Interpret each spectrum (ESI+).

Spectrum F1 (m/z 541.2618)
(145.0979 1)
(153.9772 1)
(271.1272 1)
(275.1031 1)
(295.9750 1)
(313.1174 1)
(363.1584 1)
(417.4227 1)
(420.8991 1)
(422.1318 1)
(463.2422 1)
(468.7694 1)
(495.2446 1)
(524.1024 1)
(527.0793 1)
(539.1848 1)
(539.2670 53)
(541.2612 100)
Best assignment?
Best ion formula, uncertain: C22H46KO12+. Another ion of the same compound would help confirm this. Eluted at 2.8 min.

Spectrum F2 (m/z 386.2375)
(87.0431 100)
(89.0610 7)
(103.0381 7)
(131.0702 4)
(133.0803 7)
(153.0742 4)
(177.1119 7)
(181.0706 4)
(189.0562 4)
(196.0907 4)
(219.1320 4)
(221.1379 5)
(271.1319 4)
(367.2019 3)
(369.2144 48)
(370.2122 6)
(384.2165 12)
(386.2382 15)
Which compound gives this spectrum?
C16H36NO9+; most likely C16H32O9 as [M+NH4]+. No structure assigned. A better scan would help confirm this. (p = 0.93). Eluted at 2.8 min.

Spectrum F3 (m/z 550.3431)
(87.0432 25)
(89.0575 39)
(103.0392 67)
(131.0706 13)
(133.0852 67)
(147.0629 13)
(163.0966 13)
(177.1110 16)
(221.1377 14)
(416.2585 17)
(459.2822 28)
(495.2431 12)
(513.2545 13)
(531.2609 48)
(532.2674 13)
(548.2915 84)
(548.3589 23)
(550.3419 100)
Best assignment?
Fragments: 221.1377 C10H21O5+, 163.0966 C7H15O4+, 131.0706 C6H11O3+, 103.0392 C4H7O3+, 87.0432 C4H7O2+. Best ion formula, uncertain: C23H52NO13+. Eluted at 2.8 min.

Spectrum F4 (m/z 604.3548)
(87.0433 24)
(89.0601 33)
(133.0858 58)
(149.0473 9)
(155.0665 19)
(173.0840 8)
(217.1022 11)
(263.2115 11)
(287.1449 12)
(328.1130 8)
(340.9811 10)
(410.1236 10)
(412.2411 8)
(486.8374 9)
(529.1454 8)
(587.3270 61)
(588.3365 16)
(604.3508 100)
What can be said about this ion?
Precursor loses NH3 to 587.3270. C26H54NO14+; most likely C26H50O14 as [M+NH4]+. No structure assigned. A better scan would help confirm this. (p = 0.89). Eluted at 2.9 min.

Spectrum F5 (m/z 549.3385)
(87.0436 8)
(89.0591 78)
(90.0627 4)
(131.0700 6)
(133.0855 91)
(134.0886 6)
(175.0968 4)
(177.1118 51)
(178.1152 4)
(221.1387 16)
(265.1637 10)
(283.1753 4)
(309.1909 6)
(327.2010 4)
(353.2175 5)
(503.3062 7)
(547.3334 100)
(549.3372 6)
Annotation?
By mass alone: 89.0591 C4H9O2+, 87.0436 C4H7O2+. Eluted at 2.9 min.

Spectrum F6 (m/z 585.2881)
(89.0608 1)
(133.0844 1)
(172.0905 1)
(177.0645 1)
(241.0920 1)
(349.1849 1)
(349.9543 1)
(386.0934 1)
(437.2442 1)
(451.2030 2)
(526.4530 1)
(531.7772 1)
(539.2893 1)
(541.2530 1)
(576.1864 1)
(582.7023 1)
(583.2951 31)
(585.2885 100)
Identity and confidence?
Best ion formula, uncertain: C24H50KO13+. A better scan would help confirm this. Eluted at 2.9 min.

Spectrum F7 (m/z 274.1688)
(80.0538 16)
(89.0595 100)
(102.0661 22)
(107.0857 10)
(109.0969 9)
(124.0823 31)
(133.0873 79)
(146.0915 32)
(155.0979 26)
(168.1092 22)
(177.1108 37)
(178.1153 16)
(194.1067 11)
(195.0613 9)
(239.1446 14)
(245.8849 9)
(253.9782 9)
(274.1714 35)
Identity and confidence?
By mass alone: 107.0857 C8H11+. Eluted at 2.9 min.

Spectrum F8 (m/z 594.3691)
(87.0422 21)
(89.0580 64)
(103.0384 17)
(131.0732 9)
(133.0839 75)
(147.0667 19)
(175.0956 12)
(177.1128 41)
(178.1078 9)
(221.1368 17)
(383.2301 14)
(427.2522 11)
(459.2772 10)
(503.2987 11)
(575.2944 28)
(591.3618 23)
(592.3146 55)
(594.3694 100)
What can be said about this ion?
Best ion formula, uncertain: C25H56NO14+. A better scan would help confirm this. Some main peaks are unassigned, so the spectrum may be mixed. Eluted at 2.9 min.

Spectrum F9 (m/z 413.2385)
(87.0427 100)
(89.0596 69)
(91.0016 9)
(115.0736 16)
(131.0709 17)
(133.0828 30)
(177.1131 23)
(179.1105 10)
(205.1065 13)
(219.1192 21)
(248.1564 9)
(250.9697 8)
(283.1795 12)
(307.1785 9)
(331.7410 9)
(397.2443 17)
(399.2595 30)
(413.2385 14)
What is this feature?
Best ion formula, uncertain: C18H37O10+. A better scan would help confirm this. Eluted at 2.9 min.

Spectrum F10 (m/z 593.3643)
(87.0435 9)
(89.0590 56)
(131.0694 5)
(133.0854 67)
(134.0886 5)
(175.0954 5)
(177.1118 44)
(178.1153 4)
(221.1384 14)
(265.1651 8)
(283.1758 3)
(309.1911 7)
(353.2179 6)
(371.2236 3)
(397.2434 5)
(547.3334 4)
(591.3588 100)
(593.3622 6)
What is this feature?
By mass alone: 89.0590 C4H9O2+, 87.0435 C4H7O2+. Eluted at 3.0 min.

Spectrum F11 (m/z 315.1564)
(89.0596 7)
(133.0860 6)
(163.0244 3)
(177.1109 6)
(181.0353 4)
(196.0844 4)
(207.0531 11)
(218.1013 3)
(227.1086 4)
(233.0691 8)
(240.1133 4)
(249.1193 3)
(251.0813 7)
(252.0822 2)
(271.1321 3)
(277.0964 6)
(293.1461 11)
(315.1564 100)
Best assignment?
By mass alone: 89.0596 C4H9O2+. Eluted at 3.0 min.

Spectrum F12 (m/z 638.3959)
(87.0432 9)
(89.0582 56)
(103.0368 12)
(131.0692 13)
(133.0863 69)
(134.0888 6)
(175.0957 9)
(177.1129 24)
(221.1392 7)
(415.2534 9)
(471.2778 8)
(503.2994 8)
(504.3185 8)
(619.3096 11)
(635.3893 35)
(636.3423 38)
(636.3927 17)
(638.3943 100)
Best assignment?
Main product ions: 175.0957 C8H15O4+, 131.0692 C6H11O3+, 87.0432 C4H7O2+. C27H60NO15+; most likely C27H56O15 as [M+NH4]+. No structure assigned. Eluted at 3.0 min.

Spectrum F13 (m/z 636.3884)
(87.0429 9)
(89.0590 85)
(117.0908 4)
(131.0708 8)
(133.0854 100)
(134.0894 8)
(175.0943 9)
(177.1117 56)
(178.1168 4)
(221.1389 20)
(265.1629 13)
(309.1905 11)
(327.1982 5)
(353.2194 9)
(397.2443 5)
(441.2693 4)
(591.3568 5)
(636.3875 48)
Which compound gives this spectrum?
By mass alone: 131.0708 C6H11O3+, 89.0590 C4H9O2+, 87.0429 C4H7O2+. Eluted at 3.0 min.

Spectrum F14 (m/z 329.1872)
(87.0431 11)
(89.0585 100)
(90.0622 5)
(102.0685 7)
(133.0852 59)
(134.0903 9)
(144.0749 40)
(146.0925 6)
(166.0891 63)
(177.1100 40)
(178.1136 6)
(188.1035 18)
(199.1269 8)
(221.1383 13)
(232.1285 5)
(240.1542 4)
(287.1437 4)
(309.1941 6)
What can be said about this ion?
Best ion formula, uncertain: C19H25N2O3+. A better scan would help confirm this. Some main peaks are unassigned, so the spectrum may be mixed. Eluted at 3.0 min.

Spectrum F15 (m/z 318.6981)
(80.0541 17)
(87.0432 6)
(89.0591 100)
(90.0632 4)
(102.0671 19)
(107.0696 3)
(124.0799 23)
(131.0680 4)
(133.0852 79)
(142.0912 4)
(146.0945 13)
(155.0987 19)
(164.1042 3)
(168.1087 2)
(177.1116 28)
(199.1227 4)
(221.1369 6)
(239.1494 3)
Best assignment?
By mass alone: 89.0591 C4H9O2+, 87.0432 C4H7O2+. Eluted at 3.0 min.

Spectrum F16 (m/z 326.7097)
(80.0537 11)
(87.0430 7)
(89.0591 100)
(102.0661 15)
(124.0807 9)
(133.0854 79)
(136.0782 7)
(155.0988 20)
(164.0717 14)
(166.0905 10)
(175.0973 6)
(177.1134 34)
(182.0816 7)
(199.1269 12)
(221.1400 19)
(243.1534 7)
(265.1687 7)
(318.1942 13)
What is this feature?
By mass alone: 89.0591 C4H9O2+, 87.0430 C4H7O2+. Eluted at 3.0 min.

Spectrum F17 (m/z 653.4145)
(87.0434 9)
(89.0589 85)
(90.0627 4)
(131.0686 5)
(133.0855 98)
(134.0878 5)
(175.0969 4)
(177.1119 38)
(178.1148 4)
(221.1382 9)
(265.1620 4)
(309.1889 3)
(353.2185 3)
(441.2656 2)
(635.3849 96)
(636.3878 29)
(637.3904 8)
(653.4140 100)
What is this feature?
By mass alone: 89.0589 C4H9O2+, 87.0434 C4H7O2+. Eluted at 3.0 min.

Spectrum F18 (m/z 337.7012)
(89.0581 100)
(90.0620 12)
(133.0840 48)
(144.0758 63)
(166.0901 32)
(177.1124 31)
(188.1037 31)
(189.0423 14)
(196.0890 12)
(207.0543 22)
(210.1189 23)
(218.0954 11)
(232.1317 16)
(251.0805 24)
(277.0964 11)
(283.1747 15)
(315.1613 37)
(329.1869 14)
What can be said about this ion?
Unassigned. Eluted at 3.1 min.

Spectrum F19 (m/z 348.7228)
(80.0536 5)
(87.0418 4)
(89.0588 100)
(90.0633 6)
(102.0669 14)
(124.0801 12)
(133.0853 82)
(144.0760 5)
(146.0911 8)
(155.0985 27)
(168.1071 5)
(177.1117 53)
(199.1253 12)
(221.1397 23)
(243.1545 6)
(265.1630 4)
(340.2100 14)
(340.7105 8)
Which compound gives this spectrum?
By mass alone: 146.0911 C5H12N3O2+, 89.0588 C4H9O2+. Eluted at 3.1 min.

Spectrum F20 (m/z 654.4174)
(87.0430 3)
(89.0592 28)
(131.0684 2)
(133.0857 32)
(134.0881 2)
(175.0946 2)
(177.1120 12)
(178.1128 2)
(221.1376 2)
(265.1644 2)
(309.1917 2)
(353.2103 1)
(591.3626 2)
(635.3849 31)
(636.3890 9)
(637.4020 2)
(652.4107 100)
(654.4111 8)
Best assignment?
[M+NH4]+ of C28H58O15; best candidate, uncertain: HO-PEG14-OH, OCCOCCOCCOCCOCCOCCOCCOCCOCCOCCOCCOCCOCCOCCO. What was isolated is the M+2 isotope of that ion. (p = 0.61). Eluted at 3.1 min.

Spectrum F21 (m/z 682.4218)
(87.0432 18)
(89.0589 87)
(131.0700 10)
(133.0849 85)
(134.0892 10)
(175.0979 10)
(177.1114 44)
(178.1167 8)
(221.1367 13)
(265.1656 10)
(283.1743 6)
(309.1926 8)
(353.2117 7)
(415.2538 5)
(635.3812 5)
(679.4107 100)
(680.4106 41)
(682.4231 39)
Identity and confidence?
Fragment formulas: 221.1367 C10H21O5+, 89.0589 C4H9O2+, 87.0432 C4H7O2+. C29H64NO16+; most likely C29H60O16 as [M+NH4]+. No structure assigned. Likely class: Organooxygen compounds. (p = 0.85). Eluted at 3.1 min.

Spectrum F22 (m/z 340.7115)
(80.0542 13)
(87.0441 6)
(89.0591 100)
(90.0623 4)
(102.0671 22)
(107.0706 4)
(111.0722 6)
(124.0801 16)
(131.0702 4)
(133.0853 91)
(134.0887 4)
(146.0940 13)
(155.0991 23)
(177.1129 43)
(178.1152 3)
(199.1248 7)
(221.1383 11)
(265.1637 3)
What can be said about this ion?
By mass alone: 89.0591 C4H9O2+, 87.0441 C4H7O2+. Eluted at 3.1 min.

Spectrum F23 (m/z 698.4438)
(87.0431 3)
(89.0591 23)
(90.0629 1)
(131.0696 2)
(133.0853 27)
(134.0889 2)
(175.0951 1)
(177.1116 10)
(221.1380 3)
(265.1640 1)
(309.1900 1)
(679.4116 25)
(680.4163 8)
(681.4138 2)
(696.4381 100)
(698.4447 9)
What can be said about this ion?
[M+NH4]+ of C30H62O16; best candidate, uncertain: HO-PEG15-OH, OCCOCCOCCOCCOCCOCCOCCOCCOCCOCCOCCOCCOCCOCCOCCO. What was isolated is the M+2 isotope of that ion. (p = 0.66). Eluted at 3.1 min.

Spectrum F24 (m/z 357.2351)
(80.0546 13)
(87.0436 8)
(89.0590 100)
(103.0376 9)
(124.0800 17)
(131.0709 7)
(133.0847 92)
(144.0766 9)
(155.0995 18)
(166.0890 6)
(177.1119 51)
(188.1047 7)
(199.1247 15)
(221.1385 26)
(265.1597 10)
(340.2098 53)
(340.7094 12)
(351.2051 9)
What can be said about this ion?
By mass alone: 131.0709 C6H11O3+, 89.0590 C4H9O2+, 87.0436 C4H7O2+. Eluted at 3.1 min.

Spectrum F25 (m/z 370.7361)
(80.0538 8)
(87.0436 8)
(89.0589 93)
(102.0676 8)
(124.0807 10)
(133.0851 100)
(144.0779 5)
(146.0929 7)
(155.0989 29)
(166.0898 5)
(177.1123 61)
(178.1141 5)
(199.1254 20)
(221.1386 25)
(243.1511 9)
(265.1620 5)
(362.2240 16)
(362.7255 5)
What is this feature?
By mass alone: 89.0589 C4H9O2+, 87.0436 C4H7O2+. Eluted at 3.1 min.

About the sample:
Source: Homo sapiens
Mass spectrometer: maXis
Study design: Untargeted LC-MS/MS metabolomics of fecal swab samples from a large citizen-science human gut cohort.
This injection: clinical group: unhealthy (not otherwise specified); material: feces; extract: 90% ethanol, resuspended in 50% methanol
Dataset: AmericanGut3K dataset
Repository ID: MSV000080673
